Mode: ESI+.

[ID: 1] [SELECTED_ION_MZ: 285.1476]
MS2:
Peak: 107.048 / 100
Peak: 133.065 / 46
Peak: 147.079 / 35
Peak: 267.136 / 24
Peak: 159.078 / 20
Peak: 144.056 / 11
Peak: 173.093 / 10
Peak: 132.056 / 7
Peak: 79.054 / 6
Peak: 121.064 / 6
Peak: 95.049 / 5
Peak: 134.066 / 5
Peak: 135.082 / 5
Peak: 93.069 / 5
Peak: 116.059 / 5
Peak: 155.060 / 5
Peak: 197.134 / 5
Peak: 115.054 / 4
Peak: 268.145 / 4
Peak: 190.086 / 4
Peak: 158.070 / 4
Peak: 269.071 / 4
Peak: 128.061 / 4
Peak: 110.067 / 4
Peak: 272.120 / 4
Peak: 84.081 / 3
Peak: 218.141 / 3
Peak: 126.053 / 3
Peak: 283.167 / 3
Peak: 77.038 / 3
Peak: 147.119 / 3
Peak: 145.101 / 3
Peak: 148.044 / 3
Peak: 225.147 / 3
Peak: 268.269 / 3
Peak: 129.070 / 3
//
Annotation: Mass differences fit H2O to 267.136. Fragments with one fitting formula: 95.049 C6H7O+, 93.069 C7H9+, 79.054 C6H7+. RT = 2.7 min

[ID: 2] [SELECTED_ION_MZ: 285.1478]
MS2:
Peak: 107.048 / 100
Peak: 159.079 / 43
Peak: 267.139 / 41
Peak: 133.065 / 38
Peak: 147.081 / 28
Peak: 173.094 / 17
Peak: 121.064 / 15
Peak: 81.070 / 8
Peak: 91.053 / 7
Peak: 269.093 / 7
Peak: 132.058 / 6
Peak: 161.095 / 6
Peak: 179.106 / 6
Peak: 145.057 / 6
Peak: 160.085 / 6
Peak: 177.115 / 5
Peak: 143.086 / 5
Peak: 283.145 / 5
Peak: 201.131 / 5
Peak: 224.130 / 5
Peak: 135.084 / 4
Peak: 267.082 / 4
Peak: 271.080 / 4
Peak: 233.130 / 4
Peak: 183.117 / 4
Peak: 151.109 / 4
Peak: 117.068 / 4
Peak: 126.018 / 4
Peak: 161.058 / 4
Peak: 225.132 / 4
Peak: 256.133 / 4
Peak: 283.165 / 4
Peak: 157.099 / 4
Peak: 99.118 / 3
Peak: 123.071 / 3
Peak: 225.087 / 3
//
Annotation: Composition C18H21O3+; not identified further. A better scan would help confirm this. (p = 0.94). RT = 2.7 min.
Ranked candidates: Oc1cccc(CC2COCC2Cc2cccc(O)c2)c1 as [M+H]+ 0.19 | Enterodiol, OCC(Cc1cccc(O)c1)C(CO)Cc1cccc(O)c1 as [M+H-H2O]+ 0.17 | none of these 0.64

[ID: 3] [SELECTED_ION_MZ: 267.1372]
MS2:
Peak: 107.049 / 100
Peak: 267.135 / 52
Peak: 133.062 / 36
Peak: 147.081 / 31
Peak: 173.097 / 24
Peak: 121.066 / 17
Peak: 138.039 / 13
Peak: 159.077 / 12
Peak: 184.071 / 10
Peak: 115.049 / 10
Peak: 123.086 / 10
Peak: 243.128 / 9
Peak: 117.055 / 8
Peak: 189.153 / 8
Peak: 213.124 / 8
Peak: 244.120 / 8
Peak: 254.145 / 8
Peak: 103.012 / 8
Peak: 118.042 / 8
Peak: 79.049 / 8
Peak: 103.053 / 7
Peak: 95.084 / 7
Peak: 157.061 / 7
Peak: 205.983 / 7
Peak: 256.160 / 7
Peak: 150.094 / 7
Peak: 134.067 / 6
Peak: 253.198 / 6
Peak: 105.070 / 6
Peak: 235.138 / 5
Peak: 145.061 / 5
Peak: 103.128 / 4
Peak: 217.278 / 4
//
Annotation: Fragments with one fitting formula: 117.055 C5H9O3+, 107.049 C7H7O+. RT = 2.7 min

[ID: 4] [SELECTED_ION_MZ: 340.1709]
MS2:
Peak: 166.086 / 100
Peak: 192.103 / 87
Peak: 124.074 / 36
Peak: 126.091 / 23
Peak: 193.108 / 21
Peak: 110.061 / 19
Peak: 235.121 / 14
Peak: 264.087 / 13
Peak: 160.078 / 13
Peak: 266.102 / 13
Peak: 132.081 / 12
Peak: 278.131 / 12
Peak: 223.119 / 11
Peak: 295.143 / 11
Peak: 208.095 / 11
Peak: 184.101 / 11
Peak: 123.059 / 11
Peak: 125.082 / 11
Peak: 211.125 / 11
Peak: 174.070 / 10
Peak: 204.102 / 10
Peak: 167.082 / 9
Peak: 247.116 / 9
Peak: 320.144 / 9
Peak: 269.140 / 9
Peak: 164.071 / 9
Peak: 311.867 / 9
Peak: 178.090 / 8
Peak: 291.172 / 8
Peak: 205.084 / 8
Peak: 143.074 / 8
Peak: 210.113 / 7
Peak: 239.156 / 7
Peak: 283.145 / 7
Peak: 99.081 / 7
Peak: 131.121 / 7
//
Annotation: Fragments with one fitting formula: 126.091 C7H12NO+. RT = 2.8 min

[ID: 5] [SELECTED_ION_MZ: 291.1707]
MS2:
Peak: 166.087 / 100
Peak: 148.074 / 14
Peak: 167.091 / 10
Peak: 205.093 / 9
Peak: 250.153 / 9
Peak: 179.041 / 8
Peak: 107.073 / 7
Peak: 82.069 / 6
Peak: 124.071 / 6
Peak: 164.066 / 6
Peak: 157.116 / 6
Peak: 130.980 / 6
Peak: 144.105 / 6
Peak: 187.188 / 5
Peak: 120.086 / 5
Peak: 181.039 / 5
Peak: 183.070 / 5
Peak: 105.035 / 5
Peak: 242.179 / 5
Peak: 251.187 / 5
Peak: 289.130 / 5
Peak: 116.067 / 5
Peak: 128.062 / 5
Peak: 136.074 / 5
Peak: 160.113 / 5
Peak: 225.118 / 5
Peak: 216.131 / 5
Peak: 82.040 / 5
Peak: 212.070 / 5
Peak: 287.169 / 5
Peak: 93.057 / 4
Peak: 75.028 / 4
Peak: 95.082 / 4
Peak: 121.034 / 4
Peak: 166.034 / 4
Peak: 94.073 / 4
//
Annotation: Tentative composition C16H23N2O3+. A better scan would help confirm this. RT = 2.7 min

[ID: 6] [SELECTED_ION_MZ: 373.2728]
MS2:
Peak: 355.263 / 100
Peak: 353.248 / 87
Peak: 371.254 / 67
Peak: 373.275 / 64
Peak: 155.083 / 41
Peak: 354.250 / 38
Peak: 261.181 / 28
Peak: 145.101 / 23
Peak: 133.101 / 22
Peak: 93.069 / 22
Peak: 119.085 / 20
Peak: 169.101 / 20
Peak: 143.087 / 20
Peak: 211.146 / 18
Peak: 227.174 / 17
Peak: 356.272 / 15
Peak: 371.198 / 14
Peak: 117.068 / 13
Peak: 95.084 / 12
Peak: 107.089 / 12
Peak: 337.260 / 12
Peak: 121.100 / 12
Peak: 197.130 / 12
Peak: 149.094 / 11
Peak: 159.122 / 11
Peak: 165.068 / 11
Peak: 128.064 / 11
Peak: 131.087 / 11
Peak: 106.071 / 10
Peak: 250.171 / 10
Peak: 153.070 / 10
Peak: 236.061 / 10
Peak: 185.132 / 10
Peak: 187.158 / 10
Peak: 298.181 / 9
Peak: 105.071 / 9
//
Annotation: Fragments with one fitting formula: 169.101 C13H13+, 145.101 C11H13+, 133.101 C10H13+, 121.100 C9H13+, 119.085 C9H11+. RT = 2.8 min

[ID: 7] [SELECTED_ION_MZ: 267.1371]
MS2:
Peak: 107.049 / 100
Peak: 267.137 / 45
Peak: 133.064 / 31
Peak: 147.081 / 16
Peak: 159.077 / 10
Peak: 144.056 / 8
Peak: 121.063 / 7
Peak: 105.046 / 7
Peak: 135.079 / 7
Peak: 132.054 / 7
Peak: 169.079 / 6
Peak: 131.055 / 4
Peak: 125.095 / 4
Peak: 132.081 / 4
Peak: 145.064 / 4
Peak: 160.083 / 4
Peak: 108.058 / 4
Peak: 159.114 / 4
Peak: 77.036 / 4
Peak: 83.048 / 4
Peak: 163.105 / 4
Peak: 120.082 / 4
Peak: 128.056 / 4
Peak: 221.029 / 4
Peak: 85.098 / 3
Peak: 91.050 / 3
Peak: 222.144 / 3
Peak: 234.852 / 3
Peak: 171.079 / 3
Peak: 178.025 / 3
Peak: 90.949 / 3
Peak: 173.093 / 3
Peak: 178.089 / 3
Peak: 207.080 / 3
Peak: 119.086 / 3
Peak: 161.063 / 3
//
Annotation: Tentative composition C18H19O2+. A better scan would help confirm this. (p = 0.75). RT = 2.7 min.
Ranked candidates for C18H22O4 [M+H-2H2O]+: Enterodiol, OCC(Cc1cccc(O)c1)C(CO)Cc1cccc(O)c1 0.15 | none of these 0.85

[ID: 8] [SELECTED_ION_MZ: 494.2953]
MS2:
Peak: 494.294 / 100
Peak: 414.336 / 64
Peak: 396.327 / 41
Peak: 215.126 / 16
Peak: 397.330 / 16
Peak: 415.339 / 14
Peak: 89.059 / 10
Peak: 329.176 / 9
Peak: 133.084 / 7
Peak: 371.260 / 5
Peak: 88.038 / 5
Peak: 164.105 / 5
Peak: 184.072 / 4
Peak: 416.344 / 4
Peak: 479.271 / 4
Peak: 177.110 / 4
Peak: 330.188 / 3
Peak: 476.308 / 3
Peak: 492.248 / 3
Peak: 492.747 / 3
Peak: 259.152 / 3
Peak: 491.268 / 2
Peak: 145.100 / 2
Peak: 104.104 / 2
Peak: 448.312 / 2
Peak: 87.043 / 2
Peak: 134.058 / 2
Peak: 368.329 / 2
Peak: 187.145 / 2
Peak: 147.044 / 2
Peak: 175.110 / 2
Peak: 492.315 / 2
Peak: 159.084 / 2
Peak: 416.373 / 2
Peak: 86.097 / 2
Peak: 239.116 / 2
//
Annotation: C27H44NO5S+; most likely C27H43NO5S as [M+H]+. No structure assigned. A better scan would help confirm this. (p = 0.72). RT = 2.7 min

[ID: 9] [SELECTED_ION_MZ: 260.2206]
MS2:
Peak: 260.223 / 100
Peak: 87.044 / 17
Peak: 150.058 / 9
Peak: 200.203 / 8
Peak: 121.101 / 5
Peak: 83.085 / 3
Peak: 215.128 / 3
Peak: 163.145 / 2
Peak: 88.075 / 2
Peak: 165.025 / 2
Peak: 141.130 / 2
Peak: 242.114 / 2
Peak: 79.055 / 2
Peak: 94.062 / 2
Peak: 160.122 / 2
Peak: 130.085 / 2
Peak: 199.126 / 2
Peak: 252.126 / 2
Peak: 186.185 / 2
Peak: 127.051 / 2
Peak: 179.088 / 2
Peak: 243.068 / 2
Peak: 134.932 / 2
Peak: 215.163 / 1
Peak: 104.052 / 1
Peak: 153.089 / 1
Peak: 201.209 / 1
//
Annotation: Tentative composition C14H30NO3+. A better scan would help confirm this. RT = 2.6 min

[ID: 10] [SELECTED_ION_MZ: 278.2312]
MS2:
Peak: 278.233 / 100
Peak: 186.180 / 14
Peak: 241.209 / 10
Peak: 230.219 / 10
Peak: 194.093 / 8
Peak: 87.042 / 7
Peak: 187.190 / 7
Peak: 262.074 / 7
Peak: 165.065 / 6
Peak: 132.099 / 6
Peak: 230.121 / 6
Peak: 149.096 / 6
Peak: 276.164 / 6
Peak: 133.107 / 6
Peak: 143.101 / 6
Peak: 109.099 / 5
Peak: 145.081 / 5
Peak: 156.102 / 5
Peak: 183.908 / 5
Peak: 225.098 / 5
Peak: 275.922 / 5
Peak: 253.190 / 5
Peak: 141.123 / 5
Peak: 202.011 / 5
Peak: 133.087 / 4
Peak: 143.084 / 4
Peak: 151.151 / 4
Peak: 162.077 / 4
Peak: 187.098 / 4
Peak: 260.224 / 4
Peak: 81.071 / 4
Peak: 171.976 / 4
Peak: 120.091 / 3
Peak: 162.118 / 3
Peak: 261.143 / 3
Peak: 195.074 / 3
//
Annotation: Tentative composition C14H32NO4+. A better scan would help confirm this. RT = 2.6 min

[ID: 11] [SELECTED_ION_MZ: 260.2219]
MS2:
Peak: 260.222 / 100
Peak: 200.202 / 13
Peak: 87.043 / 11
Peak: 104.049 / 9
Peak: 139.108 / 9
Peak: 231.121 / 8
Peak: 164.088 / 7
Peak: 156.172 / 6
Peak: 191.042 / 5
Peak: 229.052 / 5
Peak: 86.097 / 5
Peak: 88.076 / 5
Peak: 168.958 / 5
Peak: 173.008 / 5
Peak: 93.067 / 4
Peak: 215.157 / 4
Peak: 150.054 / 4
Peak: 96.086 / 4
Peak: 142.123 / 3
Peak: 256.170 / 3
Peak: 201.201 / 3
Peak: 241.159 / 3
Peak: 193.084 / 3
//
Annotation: Tentative composition C14H30NO3+. RT = 2.6 min

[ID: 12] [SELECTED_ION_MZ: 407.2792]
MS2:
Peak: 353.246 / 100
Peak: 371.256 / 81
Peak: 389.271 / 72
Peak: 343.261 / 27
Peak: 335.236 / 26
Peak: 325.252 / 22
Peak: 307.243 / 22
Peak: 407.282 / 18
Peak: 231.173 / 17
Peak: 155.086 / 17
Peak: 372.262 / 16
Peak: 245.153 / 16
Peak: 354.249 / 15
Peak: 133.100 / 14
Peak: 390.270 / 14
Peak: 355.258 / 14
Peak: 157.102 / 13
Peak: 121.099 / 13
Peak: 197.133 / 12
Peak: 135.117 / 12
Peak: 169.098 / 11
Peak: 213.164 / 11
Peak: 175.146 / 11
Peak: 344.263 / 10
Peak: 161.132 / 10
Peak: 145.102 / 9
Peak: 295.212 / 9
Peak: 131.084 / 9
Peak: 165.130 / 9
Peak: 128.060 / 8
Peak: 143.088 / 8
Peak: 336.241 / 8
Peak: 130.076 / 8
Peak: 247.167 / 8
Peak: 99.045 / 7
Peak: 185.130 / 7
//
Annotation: Mass differences fit 2 H2O to 371.256, 3 H2O to 353.246. Tentatively 3-alpha-7-beta-12-keto, CC(CCC(=O)O)C1CCC2C3C(O)CC4CC(O)CCC4(C)C3CC(=O)C12C (C24H38O5, [M+H]+). Class: Steroids and steroid derivatives. A better scan would help confirm this. (p = 0.54). RT = 2.8 min.
Ranked candidates for C24H38O5 [M+H]+: 3-alpha-7-beta-12-keto, CC(CCC(=O)O)C1CCC2C3C(O)CC4CC(O)CCC4(C)C3CC(=O)C12C 0.54 | 3alpha,12beta-Dihydroxy-11-oxo-5beta-cholan-24-oic Acid, CC(CCC(=O)O)C1CCC2C3CCC4CC(O)CCC4(C)C3C(=O)C(O)C12C 0.04 | CC(CCC(=O)O)C1CC(=O)C2C3CCC4CC(O)CCC4(C)C3CC(O)C12C 0.04 | none of these 0.38

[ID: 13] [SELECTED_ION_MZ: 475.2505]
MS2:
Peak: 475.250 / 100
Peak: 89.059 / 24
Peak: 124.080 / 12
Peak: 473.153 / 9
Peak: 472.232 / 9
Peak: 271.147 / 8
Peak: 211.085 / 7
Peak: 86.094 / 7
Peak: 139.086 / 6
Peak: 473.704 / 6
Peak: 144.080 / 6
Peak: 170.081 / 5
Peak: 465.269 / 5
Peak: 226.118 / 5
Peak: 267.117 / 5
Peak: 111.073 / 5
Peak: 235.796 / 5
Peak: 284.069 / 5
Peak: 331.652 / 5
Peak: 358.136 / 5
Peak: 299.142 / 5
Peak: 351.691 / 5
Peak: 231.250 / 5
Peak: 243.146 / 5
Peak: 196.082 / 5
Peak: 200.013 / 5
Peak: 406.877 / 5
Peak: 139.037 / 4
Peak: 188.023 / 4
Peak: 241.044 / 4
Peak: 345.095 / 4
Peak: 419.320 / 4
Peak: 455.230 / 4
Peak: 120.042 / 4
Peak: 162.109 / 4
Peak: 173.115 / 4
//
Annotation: Tentative composition C21H40NaO10+. Another ion of the same compound would help confirm this. RT = 2.7 min

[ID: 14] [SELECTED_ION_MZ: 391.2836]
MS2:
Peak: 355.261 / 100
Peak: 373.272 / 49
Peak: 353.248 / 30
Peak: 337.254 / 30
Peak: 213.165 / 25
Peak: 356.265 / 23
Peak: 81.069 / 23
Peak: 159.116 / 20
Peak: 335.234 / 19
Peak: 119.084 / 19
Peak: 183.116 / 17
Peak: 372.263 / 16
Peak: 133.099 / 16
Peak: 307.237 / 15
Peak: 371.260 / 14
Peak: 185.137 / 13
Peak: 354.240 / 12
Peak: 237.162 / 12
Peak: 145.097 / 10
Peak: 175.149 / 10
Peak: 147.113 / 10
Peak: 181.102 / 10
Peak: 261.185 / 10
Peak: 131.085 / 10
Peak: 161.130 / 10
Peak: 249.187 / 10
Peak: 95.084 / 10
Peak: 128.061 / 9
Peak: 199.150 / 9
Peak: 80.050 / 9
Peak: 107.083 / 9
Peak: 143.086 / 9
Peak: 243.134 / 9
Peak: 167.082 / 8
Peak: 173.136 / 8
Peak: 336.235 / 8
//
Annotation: Mass differences fit H2O to 373.272, 2 H2O to 355.261. Composition C24H39O4+; not identified further. RT = 2.8 min

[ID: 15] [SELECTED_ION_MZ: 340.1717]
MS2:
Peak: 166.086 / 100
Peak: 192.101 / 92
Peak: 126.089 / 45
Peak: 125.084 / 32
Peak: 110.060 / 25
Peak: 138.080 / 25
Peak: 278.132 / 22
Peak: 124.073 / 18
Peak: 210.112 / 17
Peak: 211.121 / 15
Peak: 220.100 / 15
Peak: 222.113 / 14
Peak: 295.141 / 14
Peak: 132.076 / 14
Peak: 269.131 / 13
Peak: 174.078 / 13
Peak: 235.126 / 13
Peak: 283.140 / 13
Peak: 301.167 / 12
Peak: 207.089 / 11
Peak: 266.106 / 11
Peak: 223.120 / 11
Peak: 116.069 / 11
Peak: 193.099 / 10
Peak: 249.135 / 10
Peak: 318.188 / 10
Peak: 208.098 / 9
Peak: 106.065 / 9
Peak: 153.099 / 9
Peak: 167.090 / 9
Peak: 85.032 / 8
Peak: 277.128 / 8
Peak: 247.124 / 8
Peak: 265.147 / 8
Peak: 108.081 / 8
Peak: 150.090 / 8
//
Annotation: Fragments with one fitting formula: 110.060 C6H8NO+, 108.081 C7H10N+, 106.065 C7H8N+. RT = 2.8 min

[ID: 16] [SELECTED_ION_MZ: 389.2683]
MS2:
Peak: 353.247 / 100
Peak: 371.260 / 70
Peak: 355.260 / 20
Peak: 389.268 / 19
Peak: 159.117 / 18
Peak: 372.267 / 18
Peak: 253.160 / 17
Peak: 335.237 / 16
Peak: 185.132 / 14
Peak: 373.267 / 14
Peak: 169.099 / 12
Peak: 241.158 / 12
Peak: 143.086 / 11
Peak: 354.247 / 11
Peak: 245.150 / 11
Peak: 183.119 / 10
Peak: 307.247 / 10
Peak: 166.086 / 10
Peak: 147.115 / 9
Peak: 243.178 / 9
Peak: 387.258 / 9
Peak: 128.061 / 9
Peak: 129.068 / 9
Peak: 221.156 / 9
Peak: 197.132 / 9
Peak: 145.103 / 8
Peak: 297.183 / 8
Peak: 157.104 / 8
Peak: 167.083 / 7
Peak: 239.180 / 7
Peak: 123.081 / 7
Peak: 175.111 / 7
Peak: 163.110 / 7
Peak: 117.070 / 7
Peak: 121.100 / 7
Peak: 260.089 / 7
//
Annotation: Mass differences fit 2 H2O to 353.247, 3 H2O to 335.237. C24H37O4+; most likely C24H36O4 as [M+H]+. No structure assigned. RT = 2.8 min

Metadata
Organism or sample type: Homo sapiens
MS platform: maXis
Preparation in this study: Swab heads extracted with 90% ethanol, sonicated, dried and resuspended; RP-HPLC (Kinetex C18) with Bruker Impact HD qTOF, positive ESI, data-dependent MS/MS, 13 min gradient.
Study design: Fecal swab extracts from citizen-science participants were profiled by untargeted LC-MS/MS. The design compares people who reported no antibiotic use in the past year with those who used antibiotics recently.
Extract: 90% ethanol
Method: RP C18 LC-MS/MS positive, maXis qTOF
Material: feces (swab extract)
Project: AMG 500 antibiotics 09222016
Keywords: Fecal, American Gut, antibiotic
Accession: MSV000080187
